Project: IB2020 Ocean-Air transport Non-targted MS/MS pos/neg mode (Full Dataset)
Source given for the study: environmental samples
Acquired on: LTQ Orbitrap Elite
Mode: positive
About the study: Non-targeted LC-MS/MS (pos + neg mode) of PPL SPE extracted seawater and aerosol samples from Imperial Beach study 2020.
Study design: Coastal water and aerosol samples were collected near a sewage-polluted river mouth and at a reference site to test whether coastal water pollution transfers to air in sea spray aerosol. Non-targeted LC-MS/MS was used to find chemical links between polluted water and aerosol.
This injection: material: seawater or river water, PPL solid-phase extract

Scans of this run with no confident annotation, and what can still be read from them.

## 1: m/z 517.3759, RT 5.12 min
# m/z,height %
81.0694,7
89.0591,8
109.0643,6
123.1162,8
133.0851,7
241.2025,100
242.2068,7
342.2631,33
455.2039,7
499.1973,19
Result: Low-mass fragments fit 133.0851 C6H13O3+, 123.1162 C9H15+, 109.0643 C7H9O+, 89.0591 C4H9O2+, 81.0694 C6H9+. No formula scored well. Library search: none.

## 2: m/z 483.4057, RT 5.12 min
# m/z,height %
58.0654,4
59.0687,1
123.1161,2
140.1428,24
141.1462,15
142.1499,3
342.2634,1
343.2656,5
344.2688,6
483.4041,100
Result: Ion formula probably C28H53N2O4+. What was isolated is the M+2 isotope of that ion.

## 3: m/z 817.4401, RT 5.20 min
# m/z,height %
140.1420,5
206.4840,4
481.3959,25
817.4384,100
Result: Ion formula probably C35H70NaO19+. This ion alone may not settle the call.
